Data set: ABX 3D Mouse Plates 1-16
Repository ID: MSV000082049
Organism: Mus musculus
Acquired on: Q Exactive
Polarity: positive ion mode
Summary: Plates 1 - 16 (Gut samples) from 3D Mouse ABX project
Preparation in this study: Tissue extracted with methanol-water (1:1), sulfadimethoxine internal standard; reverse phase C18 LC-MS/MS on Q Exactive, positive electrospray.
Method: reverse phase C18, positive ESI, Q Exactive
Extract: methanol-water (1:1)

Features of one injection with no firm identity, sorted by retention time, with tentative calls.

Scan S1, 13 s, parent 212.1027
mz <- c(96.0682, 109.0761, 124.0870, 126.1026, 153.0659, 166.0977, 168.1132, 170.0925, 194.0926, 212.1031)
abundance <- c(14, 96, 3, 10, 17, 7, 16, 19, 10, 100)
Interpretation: Likely N-Acetyl-3-methylhistidine, CC(=O)NC(Cc1cncn1C)C(=O)O (C9H13N3O3, [M+H]+). Class: Carboxylic acids and derivatives. Estimated probability 0.71.
Structure candidates for C9H13N3O3 [M+H]+, most likely first: N-Acetyl-3-methylhistidine, CC(=O)NC(Cc1cncn1C)C(=O)O, p=0.71; N-Acetyl-1-methyl-histidine, CC(=O)NC(Cc1cn(C)cn1)C(=O)O, p=0.07; something else, p=0.22

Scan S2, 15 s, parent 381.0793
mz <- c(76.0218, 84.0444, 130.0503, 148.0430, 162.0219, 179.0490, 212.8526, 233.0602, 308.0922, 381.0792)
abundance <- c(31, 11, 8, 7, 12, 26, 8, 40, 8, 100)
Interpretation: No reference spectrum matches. Candidate ion formulas, none certain: C13H21N2O7S2+ (score 0.09, explains 78%). Low-mass fragments fit 130.0503 C5H8NO3+, 84.0444 C4H6NO+. Commonly read as 84.0444 (glutamate or glutamine fragment), though other structures fit.

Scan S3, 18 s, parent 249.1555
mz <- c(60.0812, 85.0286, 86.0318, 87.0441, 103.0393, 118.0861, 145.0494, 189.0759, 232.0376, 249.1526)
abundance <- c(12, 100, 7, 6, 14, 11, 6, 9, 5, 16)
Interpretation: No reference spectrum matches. Candidate ion formulas, none certain: C9H21N4O4+ (score 0.28, explains 70%). Low-mass fragments fit 118.0861 C5H12NO2+, 87.0441 C4H7O2+, 60.0812 C3H10N+.

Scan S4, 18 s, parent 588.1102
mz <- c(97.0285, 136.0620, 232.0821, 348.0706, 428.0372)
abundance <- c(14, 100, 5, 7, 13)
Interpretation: Fragments: 232.0821 C9H14NO6+, 136.0620 C5H6N5+, 97.0285 C5H5O2+. Likely CCOC1OC(COP(=O)(O)OP(=O)(O)OCC2OC(n3cnc4c(N)ncnc43)C(O)C2O)C(O)C1O or a close isomer (C17H27N5O14P2, [M+H]+). Estimated probability 0.70.
Structure candidates for C17H27N5O14P2 [M+H]+, most likely first: CCOC1OC(COP(=O)(O)OP(=O)(O)OCC2OC(n3cnc4c(N)ncnc43)C(O)C2O)C(O)C1O, p=0.70; something else, p=0.30

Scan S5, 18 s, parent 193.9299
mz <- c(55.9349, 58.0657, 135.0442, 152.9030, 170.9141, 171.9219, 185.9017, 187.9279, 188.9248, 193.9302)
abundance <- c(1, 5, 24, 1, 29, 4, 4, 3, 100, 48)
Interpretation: Likely inorganic or metal-containing ion. Estimated probability 0.80.

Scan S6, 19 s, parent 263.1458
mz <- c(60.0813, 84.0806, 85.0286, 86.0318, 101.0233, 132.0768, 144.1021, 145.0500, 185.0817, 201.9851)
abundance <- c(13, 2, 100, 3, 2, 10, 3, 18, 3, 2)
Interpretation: The ion is C8H19N6O4+. This scan alone may not settle the call. Estimated probability 0.95.
Structure candidates for C4H9N3O2 [2M+H]+, most likely first: Creatine, CN(CC(=O)O)C(=N)N, p=0.30; something else, p=0.70

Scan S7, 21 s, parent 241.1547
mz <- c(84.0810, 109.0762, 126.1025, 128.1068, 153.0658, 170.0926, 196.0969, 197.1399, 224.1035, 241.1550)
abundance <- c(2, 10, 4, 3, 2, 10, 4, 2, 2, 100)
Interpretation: The ion is C12H21N2O3+. This scan alone may not settle the call. Estimated probability 0.92.
Structure candidates for C12H20N2O3 [M+H]+, most likely first: 6-amino-2-(hex-5-ynoylamino)hexanoic acid, C#CCCCC(=O)NC(CCCCN)C(=O)O, p=0.10; O=C(NC1(C(=O)O)CCCC1)C1CCCCN1, p=0.05; something else, p=0.85

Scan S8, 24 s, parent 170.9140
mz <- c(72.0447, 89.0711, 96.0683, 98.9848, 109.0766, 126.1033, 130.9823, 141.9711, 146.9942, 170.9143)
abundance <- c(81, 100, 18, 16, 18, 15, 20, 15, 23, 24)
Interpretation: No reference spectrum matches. No confident formula.

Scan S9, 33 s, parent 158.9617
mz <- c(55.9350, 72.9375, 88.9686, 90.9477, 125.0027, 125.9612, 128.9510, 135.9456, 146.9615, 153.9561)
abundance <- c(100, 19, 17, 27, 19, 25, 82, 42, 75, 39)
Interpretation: Likely inorganic or metal-containing ion. Estimated probability 0.80.

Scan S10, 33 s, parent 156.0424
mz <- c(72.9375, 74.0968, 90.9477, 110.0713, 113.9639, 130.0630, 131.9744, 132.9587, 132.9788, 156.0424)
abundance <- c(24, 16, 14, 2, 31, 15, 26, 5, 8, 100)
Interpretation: Likely inorganic or metal-containing ion. This scan alone may not settle the call. Estimated probability 0.74.

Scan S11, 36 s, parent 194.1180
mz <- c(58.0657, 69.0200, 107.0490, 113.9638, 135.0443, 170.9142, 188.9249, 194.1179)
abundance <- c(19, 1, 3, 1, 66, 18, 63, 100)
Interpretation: Fragment formulas: 135.0443 C8H7O2+, 58.0657 C3H8N+. Tentatively (4-carboxyphenyl)methyl-trimethylazanium, C[N+](C)(C)Cc1ccc(C(=O)O)cc1 or a related isomer (C11H16NO2, [M]+). Class: Benzene and substituted derivatives. Estimated probability 0.52.
Structure candidates for C11H16NO2 [M]+, most likely first: (4-carboxyphenyl)methyl-trimethylazanium, C[N+](C)(C)Cc1ccc(C(=O)O)cc1, p=0.43; (3-carboxyphenyl)methyl-trimethylazanium, C[N+](C)(C)Cc1cccc(C(=O)O)c1, p=0.03; something else, p=0.54

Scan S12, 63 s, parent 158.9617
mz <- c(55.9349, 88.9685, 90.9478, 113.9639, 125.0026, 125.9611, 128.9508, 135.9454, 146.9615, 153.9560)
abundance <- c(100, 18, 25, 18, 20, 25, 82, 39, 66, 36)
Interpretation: Likely inorganic or metal-containing ion. Estimated probability 0.80.

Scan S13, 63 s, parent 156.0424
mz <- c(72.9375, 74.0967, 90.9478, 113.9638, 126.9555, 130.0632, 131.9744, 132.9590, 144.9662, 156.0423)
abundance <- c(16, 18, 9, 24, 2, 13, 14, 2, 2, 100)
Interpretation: Likely inorganic or metal-containing ion. This scan alone may not settle the call. Estimated probability 0.72.

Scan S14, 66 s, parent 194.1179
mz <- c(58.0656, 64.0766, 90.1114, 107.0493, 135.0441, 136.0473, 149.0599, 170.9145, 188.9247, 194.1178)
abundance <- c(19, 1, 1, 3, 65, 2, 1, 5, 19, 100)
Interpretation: Fragments: 135.0441 C8H7O2+, 107.0493 C7H7O+, 58.0656 C3H8N+. Tentatively (4-carboxyphenyl)methyl-trimethylazanium, C[N+](C)(C)Cc1ccc(C(=O)O)cc1 or a related isomer (C11H16NO2, [M]+). Estimated probability 0.52.
Structure candidates for C11H16NO2 [M]+, most likely first: (4-carboxyphenyl)methyl-trimethylazanium, C[N+](C)(C)Cc1ccc(C(=O)O)cc1, p=0.43; (3-carboxyphenyl)methyl-trimethylazanium, C[N+](C)(C)Cc1cccc(C(=O)O)c1, p=0.03; something else, p=0.54

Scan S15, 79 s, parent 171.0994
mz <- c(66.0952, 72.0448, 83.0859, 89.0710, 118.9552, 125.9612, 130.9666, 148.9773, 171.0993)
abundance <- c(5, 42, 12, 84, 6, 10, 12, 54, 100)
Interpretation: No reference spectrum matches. No confident formula.

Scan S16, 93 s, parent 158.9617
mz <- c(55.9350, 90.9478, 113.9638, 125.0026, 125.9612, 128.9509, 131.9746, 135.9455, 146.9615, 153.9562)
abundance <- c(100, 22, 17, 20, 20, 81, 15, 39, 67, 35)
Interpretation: Likely inorganic or metal-containing ion. Estimated probability 0.80.

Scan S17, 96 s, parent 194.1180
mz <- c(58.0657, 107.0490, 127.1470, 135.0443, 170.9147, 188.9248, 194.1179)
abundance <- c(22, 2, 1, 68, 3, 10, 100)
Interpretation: Assigned ions: 135.0443 C8H7O2+, 58.0657 C3H8N+. Tentatively (4-carboxyphenyl)methyl-trimethylazanium, C[N+](C)(C)Cc1ccc(C(=O)O)cc1 (C11H16NO2, [M]+). Estimated probability 0.57.
Structure candidates for C11H16NO2 [M]+, most likely first: (4-carboxyphenyl)methyl-trimethylazanium, C[N+](C)(C)Cc1ccc(C(=O)O)cc1, p=0.57; (3-carboxyphenyl)methyl-trimethylazanium, C[N+](C)(C)Cc1cccc(C(=O)O)c1, p=0.06; something else, p=0.37

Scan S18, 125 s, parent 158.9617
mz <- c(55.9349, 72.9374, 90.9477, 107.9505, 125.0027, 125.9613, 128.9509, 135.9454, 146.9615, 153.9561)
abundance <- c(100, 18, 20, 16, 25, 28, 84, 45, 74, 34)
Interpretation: Likely inorganic or metal-containing ion. Estimated probability 0.80.

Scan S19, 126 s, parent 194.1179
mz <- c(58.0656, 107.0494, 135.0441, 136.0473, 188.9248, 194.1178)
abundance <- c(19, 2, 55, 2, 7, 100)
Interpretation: Assigned ions: 135.0441 C8H7O2+, 58.0656 C3H8N+. Tentatively (4-carboxyphenyl)methyl-trimethylazanium, C[N+](C)(C)Cc1ccc(C(=O)O)cc1 (C11H16NO2, [M]+). Estimated probability 0.57.
Structure candidates for C11H16NO2 [M]+, most likely first: (4-carboxyphenyl)methyl-trimethylazanium, C[N+](C)(C)Cc1ccc(C(=O)O)cc1, p=0.57; (3-carboxyphenyl)methyl-trimethylazanium, C[N+](C)(C)Cc1cccc(C(=O)O)c1, p=0.06; something else, p=0.37

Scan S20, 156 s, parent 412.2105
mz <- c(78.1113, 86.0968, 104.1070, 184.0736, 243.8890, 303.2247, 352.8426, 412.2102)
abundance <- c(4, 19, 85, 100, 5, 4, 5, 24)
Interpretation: Main product ions: 184.0736 C5H15NO4P+, 104.1070 C5H14NO+. Tentatively the lipid LPC 9:1;O (C17H34NO8P, [M+H]+). Estimated probability 0.73.

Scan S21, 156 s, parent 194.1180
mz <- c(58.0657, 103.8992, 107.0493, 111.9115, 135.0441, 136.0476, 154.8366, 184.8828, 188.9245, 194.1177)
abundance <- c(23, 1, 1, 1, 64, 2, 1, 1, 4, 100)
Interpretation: Tentatively (4-carboxyphenyl)methyl-trimethylazanium, C[N+](C)(C)Cc1ccc(C(=O)O)cc1 (C11H16NO2, [M]+). Estimated probability 0.57.
Structure candidates for C11H16NO2 [M]+, most likely first: (4-carboxyphenyl)methyl-trimethylazanium, C[N+](C)(C)Cc1ccc(C(=O)O)cc1, p=0.57; (3-carboxyphenyl)methyl-trimethylazanium, C[N+](C)(C)Cc1cccc(C(=O)O)c1, p=0.06; something else, p=0.37

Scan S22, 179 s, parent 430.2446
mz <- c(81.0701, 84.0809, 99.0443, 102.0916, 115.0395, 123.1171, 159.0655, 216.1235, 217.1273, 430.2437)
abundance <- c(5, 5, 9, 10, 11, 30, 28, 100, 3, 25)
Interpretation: Main product ions: 216.1235 C10H18NO4+, 159.0655 C7H11O4+, 123.1171 C9H15+, 115.0395 C5H7O3+. Likely COC(=O)CCC(=O)OCCN1C(C)(C)CC(OC(=O)CCC(=O)OC)CC1(C)C (C21H35NO8, [M+H]+). Estimated probability 0.78.
Structure candidates for C21H35NO8 [M+H]+, most likely first: COC(=O)CCC(=O)OCCN1C(C)(C)CC(OC(=O)CCC(=O)OC)CC1(C)C, p=0.78; something else, p=0.22

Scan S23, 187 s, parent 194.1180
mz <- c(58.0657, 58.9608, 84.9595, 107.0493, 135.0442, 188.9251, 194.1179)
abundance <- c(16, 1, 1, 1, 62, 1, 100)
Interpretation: Fragment formulas: 135.0442 C8H7O2+, 58.0657 C3H8N+. Tentatively (4-carboxyphenyl)methyl-trimethylazanium, C[N+](C)(C)Cc1ccc(C(=O)O)cc1 (C11H16NO2, [M]+). Estimated probability 0.58.
Structure candidates for C11H16NO2 [M]+, most likely first: (4-carboxyphenyl)methyl-trimethylazanium, C[N+](C)(C)Cc1ccc(C(=O)O)cc1, p=0.58; (3-carboxyphenyl)methyl-trimethylazanium, C[N+](C)(C)Cc1cccc(C(=O)O)c1, p=0.06; something else, p=0.36

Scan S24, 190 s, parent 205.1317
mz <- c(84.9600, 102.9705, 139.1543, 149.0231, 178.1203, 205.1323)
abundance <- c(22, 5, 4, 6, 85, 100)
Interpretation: Ion formula probably C10H18N2NaO+. This scan alone may not settle the call. Estimated probability 0.88.

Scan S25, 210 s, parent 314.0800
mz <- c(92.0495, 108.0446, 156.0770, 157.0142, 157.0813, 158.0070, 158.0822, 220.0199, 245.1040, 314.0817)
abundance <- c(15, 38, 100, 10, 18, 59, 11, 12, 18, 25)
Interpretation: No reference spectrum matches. No confident formula. Low-mass fragments fit 156.0770 C6H10N3O2+, 108.0446 C6H6NO+, 92.0495 C6H6N+.

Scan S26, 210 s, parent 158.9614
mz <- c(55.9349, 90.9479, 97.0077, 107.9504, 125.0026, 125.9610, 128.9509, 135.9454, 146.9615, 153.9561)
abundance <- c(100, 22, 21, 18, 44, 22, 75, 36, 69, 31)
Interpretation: Likely inorganic or metal-containing ion. Estimated probability 0.80.

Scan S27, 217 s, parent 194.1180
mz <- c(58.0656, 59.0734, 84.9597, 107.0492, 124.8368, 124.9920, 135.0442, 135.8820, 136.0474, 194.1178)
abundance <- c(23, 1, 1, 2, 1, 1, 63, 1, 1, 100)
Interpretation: Fragments: 135.0442 C8H7O2+, 58.0656 C3H8N+. Tentatively (4-carboxyphenyl)methyl-trimethylazanium, C[N+](C)(C)Cc1ccc(C(=O)O)cc1 (C11H16NO2, [M]+). Estimated probability 0.58.
Structure candidates for C11H16NO2 [M]+, most likely first: (4-carboxyphenyl)methyl-trimethylazanium, C[N+](C)(C)Cc1ccc(C(=O)O)cc1, p=0.58; (3-carboxyphenyl)methyl-trimethylazanium, C[N+](C)(C)Cc1cccc(C(=O)O)c1, p=0.06; something else, p=0.36

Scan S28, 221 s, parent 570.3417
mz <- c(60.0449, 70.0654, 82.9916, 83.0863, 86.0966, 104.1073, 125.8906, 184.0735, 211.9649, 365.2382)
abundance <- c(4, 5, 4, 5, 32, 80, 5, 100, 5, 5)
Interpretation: Fragment formulas: 184.0735 C5H15NO4P+, 104.1073 C5H14NO+, 86.0966 C5H12N+, 70.0654 C4H8N+. Tentatively the lipid LPC 18:1;O3 (C26H52NO10P, [M+H]+). Estimated probability 0.93.

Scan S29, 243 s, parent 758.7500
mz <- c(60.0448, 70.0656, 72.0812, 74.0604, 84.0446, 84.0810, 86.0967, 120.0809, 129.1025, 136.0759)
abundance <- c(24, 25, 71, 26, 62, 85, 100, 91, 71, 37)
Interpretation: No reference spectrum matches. Candidate ion formulas, none certain: C49H96N3O2+ (score 0.53, explains 98%). Low-mass fragments fit 136.0759 C8H10NO+, 129.1025 C6H13N2O+, 120.0809 C8H10N+, 86.0967 C5H12N+, 84.0810 C5H10N+, 84.0446 C4H6NO+, 74.0604 C3H8NO+, 72.0812 C4H10N+. Commonly read as 136.0759 (tyrosine immonium), 120.0809 (phenylalanine immonium), 86.0967 (leucine or isoleucine immonium), though other structures fit.

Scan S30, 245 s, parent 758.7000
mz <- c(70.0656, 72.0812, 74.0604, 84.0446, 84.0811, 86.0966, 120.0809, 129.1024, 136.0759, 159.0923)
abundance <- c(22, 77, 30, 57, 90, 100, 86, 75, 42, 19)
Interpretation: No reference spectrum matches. No confident formula. Low-mass fragments fit 136.0759 C8H10NO+, 129.1024 C6H13N2O+, 120.0809 C8H10N+, 86.0966 C5H12N+, 84.0811 C5H10N+, 84.0446 C4H6NO+, 74.0604 C3H8NO+, 72.0812 C4H10N+. Commonly read as 136.0759 (tyrosine immonium), 120.0809 (phenylalanine immonium), 86.0966 (leucine or isoleucine immonium), though other structures fit.

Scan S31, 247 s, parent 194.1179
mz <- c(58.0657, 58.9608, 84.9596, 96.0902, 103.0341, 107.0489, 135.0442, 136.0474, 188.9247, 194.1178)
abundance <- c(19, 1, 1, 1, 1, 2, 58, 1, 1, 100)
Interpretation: Tentatively (4-carboxyphenyl)methyl-trimethylazanium, C[N+](C)(C)Cc1ccc(C(=O)O)cc1 (C11H16NO2, [M]+). Estimated probability 0.58.
Structure candidates for C11H16NO2 [M]+, most likely first: (4-carboxyphenyl)methyl-trimethylazanium, C[N+](C)(C)Cc1ccc(C(=O)O)cc1, p=0.58; (3-carboxyphenyl)methyl-trimethylazanium, C[N+](C)(C)Cc1cccc(C(=O)O)c1, p=0.06; something else, p=0.36

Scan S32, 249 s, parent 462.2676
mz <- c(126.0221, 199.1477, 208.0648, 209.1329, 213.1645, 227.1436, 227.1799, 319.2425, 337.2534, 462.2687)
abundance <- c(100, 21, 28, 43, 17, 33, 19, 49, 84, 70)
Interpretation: Ion formula probably C26H40NO4S+. Estimated probability 0.64.

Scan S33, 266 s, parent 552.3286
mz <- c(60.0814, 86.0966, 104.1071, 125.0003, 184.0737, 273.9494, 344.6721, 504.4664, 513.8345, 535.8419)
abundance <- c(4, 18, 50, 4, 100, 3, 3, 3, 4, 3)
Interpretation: Tentatively the lipid LPC 18:2;O2 (C26H50NO9P, [M+H]+). Estimated probability 0.91.

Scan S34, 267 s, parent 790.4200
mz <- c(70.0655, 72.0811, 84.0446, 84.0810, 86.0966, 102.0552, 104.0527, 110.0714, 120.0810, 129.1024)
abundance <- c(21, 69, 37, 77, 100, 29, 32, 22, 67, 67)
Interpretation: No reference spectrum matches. No confident formula. Low-mass fragments fit 129.1024 C6H13N2O+, 120.0810 C8H10N+, 110.0714 C5H8N3+, 102.0552 C4H8NO2+, 86.0966 C5H12N+, 84.0810 C5H10N+, 84.0446 C4H6NO+, 72.0811 C4H10N+. Commonly read as 120.0810 (phenylalanine immonium), 110.0714 (histidine immonium), 86.0966 (leucine or isoleucine immonium), though other structures fit.
